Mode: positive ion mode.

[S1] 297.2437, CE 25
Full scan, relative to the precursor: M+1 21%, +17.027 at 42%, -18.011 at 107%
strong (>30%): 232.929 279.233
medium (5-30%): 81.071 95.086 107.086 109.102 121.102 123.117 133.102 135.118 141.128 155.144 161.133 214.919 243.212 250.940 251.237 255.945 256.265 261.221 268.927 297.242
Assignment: Fragment formulas: 121.102 C9H13+, 109.102 C8H13+, 95.086 C7H11+, 81.071 C6H9+. The ion is C18H33O3+. Retention 45 s.

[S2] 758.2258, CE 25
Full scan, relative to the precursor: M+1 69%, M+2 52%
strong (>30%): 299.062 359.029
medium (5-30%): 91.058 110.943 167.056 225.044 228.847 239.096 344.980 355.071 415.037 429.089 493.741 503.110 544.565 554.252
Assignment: Reads as siloxane background ion. Confidence 0.95. Retention 45 s.

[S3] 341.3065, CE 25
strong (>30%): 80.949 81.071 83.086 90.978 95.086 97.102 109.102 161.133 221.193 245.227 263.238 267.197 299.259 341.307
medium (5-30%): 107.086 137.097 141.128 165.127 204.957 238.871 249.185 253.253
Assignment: Fragments: 161.133 C12H17+, 97.102 C7H13+, 95.086 C7H11+, 81.071 C6H9+. Ion formula probably C21H41O3+. The spectrum may be mixed. Retention 45 s.

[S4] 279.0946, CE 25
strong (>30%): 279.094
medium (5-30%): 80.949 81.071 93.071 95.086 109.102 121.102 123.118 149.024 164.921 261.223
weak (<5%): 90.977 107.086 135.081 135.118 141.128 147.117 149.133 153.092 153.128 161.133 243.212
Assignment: Ion formula probably C18H16OP+. This spectrum alone may not be enough to confirm it. The spectrum may be mixed. Retention 45 s.

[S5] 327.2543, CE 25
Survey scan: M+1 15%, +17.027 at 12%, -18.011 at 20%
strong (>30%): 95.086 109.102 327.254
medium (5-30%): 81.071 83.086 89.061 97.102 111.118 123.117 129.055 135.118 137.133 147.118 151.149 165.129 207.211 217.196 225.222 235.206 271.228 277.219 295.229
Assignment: The ion is C19H35O4+. This scan alone may not settle the call. Confidence 0.92. Retention 45 s.

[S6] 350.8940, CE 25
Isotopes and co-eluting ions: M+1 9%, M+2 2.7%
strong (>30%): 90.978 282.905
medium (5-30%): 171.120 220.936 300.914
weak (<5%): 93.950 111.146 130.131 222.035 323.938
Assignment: Reads as inorganic or metal-containing ion. Confidence 0.80. Retention 46 s.

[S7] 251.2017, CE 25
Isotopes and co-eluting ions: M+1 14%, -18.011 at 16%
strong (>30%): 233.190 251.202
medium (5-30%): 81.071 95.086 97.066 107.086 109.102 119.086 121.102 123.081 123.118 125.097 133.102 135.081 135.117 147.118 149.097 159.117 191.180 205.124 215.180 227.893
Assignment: Assigned ions: 135.117 C10H15+, 121.102 C9H13+. The ion is C16H27O2+. Confidence 1.00. Retention 46 s.
Ranked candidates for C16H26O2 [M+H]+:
- Sclareolide, CC1(C)CCCC2(C)C1CCC1(C)OC(=O)CC12: 0.11
- CC1CCC(C)(C)C2CCC3(C)OC(=O)CC3C12: 0.09
- CC1(C)CCCC2(C)CC(=O)CCC(=O)CCC12: 0.07
- 7-(6,6-dimethyl-2-bicyclo[3.1.1]heptanyl)hept-5-enoic acid, CC1(C)C2CCC(CC=CCCCC(=O)O)C1C2: 0.04
- other: 0.69

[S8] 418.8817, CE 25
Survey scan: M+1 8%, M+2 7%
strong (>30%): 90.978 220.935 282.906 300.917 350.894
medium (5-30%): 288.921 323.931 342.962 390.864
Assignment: Reads as inorganic or metal-containing ion. Confidence 0.80. Retention 46 s.

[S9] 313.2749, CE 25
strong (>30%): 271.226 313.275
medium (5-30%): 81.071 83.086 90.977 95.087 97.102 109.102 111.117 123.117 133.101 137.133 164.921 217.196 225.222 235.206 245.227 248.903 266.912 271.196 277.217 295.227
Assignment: The ion is C19H37O3+. May be an in-source fragment. Confidence 0.99. The spectrum may be mixed. Retention 47 s.

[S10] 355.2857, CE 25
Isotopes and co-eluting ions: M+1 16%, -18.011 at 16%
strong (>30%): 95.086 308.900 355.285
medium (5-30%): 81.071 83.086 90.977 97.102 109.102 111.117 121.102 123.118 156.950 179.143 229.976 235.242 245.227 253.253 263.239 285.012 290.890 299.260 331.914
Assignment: Peaks explained: 109.102 C8H13+, 97.102 C7H13+, 95.086 C7H11+, 81.071 C6H9+. The ion is C21H39O4+. Retention 47 s.

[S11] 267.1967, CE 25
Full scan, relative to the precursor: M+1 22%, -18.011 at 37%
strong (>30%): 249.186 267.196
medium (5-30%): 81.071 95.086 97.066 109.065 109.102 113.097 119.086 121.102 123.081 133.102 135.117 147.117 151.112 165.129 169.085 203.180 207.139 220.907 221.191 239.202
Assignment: Precursor loses H2O to 249.186, CO to 239.202, CH2O2 to 221.191. Fragments with one fitting formula: 133.102 C10H13+, 119.086 C9H11+, 109.102 C8H13+, 95.086 C7H11+, 81.071 C6H9+. Retention 47 s.

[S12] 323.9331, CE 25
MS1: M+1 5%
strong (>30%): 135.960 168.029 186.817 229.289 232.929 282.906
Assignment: Reads as inorganic or metal-containing ion. Confidence 0.65. Retention 47 s.

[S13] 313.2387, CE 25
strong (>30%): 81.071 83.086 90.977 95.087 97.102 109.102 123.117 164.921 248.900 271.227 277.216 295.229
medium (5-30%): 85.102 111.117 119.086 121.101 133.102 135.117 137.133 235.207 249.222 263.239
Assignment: Fragments: 295.229 C18H31O3+, 95.087 C7H11+. The ion is C18H33O4+. Confidence 0.97. The spectrum may be mixed. Retention 48 s.

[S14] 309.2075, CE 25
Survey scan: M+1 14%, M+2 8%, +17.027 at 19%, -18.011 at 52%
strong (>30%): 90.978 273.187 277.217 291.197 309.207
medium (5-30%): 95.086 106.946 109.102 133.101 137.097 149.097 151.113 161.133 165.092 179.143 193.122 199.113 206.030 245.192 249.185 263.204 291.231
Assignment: Assigned ions: 273.187 C18H25O2+, 245.192 C17H25O+. The ion is C18H29O4+. Retention 48 s.

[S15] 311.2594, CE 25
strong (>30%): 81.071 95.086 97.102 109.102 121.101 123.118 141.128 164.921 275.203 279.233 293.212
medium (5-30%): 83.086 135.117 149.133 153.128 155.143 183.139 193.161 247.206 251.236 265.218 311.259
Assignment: The ion is C19H35O3+. This scan alone may not settle the call. Confidence 0.98. The spectrum may be mixed. Retention 48 s.

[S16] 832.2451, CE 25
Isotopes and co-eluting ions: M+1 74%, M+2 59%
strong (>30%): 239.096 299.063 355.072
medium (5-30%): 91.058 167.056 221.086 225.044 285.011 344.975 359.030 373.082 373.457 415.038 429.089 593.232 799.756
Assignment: Reads as siloxane background ion. Confidence 0.95. Retention 48 s.

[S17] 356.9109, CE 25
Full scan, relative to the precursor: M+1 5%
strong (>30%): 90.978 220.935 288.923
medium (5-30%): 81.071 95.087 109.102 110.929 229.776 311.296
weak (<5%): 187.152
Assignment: Fragments with one fitting formula: 109.102 C8H13+, 95.087 C7H11+, 81.071 C6H9+. Retention 48 s.

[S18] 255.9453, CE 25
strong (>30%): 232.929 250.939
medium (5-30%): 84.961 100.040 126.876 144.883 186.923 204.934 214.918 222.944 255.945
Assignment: Reads as inorganic or metal-containing ion. Confidence 0.80. The spectrum may be mixed. Retention 49 s.

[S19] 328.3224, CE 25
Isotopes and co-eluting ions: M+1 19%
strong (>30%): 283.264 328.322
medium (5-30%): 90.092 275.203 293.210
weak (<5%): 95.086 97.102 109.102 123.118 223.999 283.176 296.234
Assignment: Ion formula probably C20H42NO2+. This spectrum alone may not be enough to confirm it. Retention 49 s.

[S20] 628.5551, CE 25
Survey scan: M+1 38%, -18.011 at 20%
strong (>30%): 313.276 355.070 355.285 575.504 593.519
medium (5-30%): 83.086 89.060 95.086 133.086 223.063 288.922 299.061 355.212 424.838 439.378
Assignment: Ion formula probably C37H74NO6+. This scan alone may not settle the call. Confidence 0.73. Retention 50 s.

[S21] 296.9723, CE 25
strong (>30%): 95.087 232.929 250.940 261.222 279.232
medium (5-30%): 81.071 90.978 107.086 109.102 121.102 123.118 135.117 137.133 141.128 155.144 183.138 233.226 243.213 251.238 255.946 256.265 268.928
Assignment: Fragments with one fitting formula: 95.087 C7H11+, 81.071 C6H9+. The spectrum may be mixed. Retention 50 s.

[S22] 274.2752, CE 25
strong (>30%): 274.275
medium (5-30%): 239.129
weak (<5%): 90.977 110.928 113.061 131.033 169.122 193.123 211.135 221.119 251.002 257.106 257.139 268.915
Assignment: Ion formula probably C16H36NO2+. The spectrum may be mixed. Retention 50 s.

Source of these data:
Mass spectrometer: Thermo Q Exactive Plus Orbitrap
This injection: method: positive mode, reversed phase C18; run type: pooled QC; material: Liver; chromatography: Reversed phase; ACQUITY UPLC CSH C18 (100 x 2.1mm,1.7um)
Data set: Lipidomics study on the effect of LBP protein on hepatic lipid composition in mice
